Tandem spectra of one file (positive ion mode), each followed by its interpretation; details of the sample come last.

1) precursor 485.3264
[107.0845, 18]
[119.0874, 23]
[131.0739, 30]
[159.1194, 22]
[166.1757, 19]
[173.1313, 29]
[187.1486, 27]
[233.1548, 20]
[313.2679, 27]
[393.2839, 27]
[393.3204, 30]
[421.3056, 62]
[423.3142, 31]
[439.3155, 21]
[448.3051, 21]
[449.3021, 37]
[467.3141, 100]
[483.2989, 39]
The ion is C30H45O5+. Some main peaks are unassigned, so the spectrum may be mixed. RT = 7.3 min

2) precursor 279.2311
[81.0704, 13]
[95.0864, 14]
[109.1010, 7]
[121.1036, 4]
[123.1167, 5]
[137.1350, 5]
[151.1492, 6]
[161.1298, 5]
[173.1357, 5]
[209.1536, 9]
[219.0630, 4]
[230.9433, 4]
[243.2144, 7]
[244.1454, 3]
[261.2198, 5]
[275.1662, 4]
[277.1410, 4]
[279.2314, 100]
The ion is C18H31O2+. RT = 7.3 min

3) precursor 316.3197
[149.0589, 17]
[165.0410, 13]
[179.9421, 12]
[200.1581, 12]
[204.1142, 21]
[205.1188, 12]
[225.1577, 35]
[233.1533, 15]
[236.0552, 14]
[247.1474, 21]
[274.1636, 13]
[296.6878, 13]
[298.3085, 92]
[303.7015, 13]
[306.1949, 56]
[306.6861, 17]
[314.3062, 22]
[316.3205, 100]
Best ion formula, uncertain: C19H42NO2+. This scan alone may not settle the call. Some main peaks are unassigned, so the spectrum may be mixed. RT = 7.4 min

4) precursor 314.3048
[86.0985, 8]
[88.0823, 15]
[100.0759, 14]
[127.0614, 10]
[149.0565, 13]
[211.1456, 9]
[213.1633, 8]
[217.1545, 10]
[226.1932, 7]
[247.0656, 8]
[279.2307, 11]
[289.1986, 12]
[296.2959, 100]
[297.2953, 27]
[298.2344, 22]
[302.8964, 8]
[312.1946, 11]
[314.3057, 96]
The ion is C19H40NO2+. RT = 7.0 min

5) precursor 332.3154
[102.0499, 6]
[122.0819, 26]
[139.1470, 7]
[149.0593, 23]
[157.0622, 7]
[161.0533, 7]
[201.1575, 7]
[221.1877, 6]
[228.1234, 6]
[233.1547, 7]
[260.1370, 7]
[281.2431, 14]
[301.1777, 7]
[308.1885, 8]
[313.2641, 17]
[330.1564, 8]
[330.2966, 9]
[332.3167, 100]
Best ion formula, uncertain: C19H42NO3+. This scan alone may not settle the call. RT = 6.8 min

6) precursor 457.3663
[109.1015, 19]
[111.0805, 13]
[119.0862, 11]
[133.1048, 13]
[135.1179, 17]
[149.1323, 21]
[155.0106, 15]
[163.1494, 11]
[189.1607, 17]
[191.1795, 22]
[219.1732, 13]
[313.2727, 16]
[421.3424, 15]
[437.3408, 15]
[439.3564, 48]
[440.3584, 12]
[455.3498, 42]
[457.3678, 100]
Best ion formula, uncertain: C30H49O3+. Estimated probability 0.89. RT = 7.1 min.
Annotated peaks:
- 109.1015: C8H13+
- 111.0805: C7H11O+
- 119.0862: C9H11+
- 135.1179: C10H15+
- 149.1323: C11H17+
- 163.1494: C12H19+
- 191.1795: C14H23+
- 219.1732: C15H23O+
- 313.2727: C19H37O3+ loss of C11H12
- 439.3564: C30H47O2+ loss of H2O
- 457.3678: C30H49O3+ precursor

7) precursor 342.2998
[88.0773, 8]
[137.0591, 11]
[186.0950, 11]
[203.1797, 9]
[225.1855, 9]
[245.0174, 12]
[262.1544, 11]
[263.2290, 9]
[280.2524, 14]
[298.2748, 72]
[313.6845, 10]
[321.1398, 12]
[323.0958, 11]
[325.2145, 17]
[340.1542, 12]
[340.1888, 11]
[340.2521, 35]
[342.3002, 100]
Best ion formula, uncertain: C20H40NO3+. RT = 6.7 min

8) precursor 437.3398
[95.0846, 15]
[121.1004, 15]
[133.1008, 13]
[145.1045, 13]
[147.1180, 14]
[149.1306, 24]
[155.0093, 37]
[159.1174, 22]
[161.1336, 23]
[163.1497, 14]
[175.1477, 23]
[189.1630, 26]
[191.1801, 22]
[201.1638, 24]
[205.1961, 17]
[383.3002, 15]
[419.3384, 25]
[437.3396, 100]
The ion is C30H45O2+. Estimated probability 0.93. RT = 6.8 min.
Annotated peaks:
- 95.0846: C7H11+
- 121.1004: C9H13+
- 133.1008: C10H13+
- 147.1180: C11H15+
- 159.1174: C12H15+
- 161.1336: C12H17+
- 175.1477: C13H19+
- 189.1630: C14H21+
- 191.1801: C14H23+
- 201.1638: C15H21+
- 205.1961: C15H25+
- 437.3396: C30H45O2+ precursor

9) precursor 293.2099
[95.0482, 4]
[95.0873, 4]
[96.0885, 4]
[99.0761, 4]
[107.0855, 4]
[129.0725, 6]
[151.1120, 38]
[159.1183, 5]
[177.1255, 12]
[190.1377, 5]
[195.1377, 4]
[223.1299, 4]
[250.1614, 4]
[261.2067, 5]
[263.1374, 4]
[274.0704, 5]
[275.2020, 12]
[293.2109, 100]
Likely formula C18H28O3 ([M+H]+, ion C18H29O3+). This scan alone may not settle the call. Estimated probability 0.86. RT = 6.8 min.
Chance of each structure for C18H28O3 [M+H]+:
- CCC=CCCOC(=O)CC1CCC(=O)C1CC=CCC (31%)
- 12,13(S)-EOTrE, CCC=CCC1OC1=CC=CCCCCCCCC(=O)O (8%)
- something else (61%)
Annotated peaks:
- 95.0482: C6H7O+ loss of C12H22O2
- 107.0855: C8H11+ loss of C10H18O3
- 151.1120: C10H15O+ loss of C8H14O2
- 195.1377: C12H19O2+ loss of C6H10O
- 275.2020: C18H27O2+ loss of H2O
- 293.2109: C18H29O3+ precursor

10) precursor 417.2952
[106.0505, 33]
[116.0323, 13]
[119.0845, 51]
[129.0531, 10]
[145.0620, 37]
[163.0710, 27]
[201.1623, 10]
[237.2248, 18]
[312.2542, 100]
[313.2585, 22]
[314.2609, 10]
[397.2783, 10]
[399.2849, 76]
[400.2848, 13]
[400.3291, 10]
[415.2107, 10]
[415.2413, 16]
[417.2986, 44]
Likely formula C21H40N2O6 ([M+H]+, ion C21H41N2O6+). Class: Carboxylic acids and derivatives. This scan alone may not settle the call. Estimated probability 0.92. RT = 6.8 min.
Chance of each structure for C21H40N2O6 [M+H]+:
- CCCCCCCCCCCCCC(O)CC(=O)NCC(=O)NC(CO)C(=O)O (in silico) (18%)
- CC(C)CCCCCCCCCCC(O)CC(=O)NCC(=O)NC(CO)C(=O)O (in silico) (3%)
- something else (79%)
Annotated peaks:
- 106.0505: C3H8NO3+
- 119.0845: C9H11+
- 163.0710: C5H11N2O4+
- 201.1623: C15H21+
- 312.2542: C18H34NO3+ loss of C3H7NO3
- 399.2849: C21H39N2O5+ loss of H2O
- 417.2986: C21H41N2O6+ precursor

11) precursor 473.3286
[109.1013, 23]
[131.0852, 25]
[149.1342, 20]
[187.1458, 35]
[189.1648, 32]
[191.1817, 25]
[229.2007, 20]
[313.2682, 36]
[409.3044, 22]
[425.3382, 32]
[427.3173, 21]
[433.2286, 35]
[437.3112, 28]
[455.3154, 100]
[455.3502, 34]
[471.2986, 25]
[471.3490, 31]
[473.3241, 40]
Best ion formula, uncertain: C29H45O5+. RT = 7.2 min

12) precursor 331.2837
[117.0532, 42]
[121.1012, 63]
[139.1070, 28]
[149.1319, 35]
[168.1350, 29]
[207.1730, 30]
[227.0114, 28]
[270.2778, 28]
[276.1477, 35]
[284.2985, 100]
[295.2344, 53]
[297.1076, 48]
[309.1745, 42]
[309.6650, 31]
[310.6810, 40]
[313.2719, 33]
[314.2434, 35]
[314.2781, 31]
Best ion formula, uncertain: C19H39O4+. Some main peaks are unassigned, so the spectrum may be mixed. RT = 6.8 min

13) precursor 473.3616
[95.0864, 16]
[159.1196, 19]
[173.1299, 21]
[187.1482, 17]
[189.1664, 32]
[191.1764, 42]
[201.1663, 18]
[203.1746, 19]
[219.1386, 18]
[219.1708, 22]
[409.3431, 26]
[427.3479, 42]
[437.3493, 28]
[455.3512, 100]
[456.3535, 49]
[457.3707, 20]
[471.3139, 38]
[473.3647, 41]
The ion is C30H49O4+. Some main peaks are unassigned, so the spectrum may be mixed. RT = 7.1 min

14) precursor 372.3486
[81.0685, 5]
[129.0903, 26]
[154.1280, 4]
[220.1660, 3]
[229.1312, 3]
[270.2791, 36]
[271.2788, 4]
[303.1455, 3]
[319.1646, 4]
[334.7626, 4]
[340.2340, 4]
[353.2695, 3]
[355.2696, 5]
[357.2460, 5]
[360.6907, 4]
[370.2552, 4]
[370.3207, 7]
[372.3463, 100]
Best ion formula, uncertain: C22H46NO3+. Estimated probability 0.82. RT = 7.4 min.
Annotated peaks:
- 129.0903: C7H13O2+
- 270.2791: C17H36NO+ loss of C5H10O2
- 372.3463: C22H46NO3+ precursor

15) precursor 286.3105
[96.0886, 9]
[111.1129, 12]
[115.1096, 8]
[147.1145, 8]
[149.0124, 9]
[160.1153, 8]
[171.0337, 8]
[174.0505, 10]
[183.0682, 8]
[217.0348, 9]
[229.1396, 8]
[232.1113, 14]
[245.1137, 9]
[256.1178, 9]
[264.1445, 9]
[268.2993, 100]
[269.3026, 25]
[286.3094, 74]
Likely the lipid SPB 18:0;O (C18H39NO, [M+H]+). Estimated probability 0.75. RT = 7.4 min.
Annotated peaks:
- 268.2993: C18H38N+ loss of H2O
- 286.3094: C18H40NO+ precursor

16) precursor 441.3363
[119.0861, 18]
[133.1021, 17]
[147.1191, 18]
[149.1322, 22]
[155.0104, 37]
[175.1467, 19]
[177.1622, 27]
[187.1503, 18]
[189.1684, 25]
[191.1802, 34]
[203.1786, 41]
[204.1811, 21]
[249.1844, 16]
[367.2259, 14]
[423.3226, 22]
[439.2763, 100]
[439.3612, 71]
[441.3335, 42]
The ion is C29H45O3+. RT = 6.9 min

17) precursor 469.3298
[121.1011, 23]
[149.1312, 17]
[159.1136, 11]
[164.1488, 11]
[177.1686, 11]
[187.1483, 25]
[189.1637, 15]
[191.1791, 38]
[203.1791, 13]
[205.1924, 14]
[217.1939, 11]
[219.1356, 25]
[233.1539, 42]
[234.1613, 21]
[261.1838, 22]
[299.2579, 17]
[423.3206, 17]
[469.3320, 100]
Best ion formula, uncertain: C30H45O4+. Estimated probability 0.69. RT = 6.9 min.
Annotated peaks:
- 121.1011: C9H13+
- 149.1312: C11H17+
- 187.1483: C14H19+
- 189.1637: C14H21+
- 191.1791: C14H23+
- 203.1791: C15H23+
- 217.1939: C16H25+
- 233.1539: C15H21O2+
- 234.1613: C15H22O2+•
- 261.1838: C17H25O2+
- 299.2579: C18H35O3+ loss of C12H10O
- 469.3320: C30H45O4+ precursor

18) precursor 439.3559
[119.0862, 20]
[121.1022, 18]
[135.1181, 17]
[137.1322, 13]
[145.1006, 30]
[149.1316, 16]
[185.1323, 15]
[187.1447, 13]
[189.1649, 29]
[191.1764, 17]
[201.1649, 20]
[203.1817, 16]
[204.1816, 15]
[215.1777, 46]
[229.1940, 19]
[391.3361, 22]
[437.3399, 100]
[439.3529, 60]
Small ions: 137.1322 C10H17+, 135.1181 C10H15+, 121.1022 C9H13+, 119.0862 C9H11+. RT = 7.3 min

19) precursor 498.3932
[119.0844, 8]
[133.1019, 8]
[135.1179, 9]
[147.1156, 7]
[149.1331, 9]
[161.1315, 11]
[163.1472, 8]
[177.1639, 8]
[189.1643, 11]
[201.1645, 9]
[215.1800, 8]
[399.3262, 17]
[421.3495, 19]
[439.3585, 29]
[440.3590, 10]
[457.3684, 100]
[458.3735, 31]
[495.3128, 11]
Best ion formula, uncertain: C32H52NO3+. This ion alone may not settle the call. Estimated probability 0.90. RT = 7.0 min.
Annotated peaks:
- 119.0844: C9H11+
- 133.1019: C10H13+
- 135.1179: C10H15+
- 147.1156: C11H15+
- 149.1331: C11H17+
- 161.1315: C12H17+
- 163.1472: C12H19+
- 177.1639: C13H21+
- 189.1643: C14H21+
- 201.1645: C15H21+
- 215.1800: C16H23+
- 399.3262: C27H43O2+ loss of C5H9NO
- 421.3495: C30H45O+ loss of C2H7NO2
- 439.3585: C30H47O2+ loss of C2H5NO
- 457.3684: C30H49O3+ loss of C2H3N

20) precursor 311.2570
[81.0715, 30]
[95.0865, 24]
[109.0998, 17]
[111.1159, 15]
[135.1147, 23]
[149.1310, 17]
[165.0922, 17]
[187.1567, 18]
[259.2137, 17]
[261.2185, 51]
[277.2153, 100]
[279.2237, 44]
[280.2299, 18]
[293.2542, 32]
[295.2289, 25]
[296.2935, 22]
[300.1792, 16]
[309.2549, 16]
The ion is C19H35O3+. This scan alone may not settle the call. Some main peaks are unassigned, so the spectrum may be mixed. RT = 7.1 min

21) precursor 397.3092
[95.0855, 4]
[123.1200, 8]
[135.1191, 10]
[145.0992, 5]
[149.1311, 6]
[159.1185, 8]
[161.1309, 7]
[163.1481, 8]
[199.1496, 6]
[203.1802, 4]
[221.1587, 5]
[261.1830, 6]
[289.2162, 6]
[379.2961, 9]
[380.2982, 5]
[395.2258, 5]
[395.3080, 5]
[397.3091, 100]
Best ion formula, uncertain: C27H41O2+. RT = 6.8 min

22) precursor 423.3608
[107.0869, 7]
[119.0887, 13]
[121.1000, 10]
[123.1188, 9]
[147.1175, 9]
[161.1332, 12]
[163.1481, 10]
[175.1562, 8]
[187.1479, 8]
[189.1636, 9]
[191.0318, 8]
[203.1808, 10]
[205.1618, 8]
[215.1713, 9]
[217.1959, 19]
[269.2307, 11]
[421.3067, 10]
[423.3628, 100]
Best ion formula, uncertain: C30H47O+. RT = 7.2 min

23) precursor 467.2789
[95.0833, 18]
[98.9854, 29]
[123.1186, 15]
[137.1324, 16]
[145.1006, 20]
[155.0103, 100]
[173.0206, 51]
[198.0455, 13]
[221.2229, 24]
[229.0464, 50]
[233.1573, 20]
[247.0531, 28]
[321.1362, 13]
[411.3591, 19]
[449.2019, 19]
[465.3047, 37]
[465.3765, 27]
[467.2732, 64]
Best ion formula, uncertain: C22H44O8P+. This scan alone may not settle the call. RT = 7.2 min

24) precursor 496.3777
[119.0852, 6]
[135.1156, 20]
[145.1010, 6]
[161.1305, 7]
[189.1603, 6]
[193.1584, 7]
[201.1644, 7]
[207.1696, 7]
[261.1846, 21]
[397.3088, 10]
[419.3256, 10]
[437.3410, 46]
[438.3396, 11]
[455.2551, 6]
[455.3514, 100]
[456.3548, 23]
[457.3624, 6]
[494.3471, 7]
Best ion formula, uncertain: C32H50NO3+. This ion alone may not settle the call. Estimated probability 0.70. RT = 6.8 min.
Annotated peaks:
- 119.0852: C9H11+
- 135.1156: C10H15+
- 145.1010: C11H13+
- 193.1584: C13H21O+
- 201.1644: C15H21+
- 261.1846: C17H25O2+
- 397.3088: C27H41O2+ loss of C5H9NO
- 437.3410: C30H45O2+ loss of C2H5NO
- 438.3396: C29H44NO2+ loss of C3H6O
- 455.3514: C30H47O3+ loss of C2H3N

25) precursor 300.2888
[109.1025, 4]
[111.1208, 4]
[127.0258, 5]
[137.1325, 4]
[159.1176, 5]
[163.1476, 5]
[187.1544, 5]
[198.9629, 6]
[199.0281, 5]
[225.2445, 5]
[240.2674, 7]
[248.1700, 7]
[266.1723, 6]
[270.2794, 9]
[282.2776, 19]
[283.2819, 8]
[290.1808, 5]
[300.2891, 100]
Best ion formula, uncertain: C18H38NO2+. RT = 7.2 min

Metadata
Species: Mus musculus
Acquired on: maXis
Study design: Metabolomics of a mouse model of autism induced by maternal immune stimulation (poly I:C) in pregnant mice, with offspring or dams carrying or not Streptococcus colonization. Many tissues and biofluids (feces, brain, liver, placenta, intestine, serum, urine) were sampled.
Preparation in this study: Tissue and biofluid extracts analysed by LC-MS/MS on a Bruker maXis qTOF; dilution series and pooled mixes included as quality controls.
Sample metadata: treatment: poly I:C, Streptococcus; material: cecum
Dataset: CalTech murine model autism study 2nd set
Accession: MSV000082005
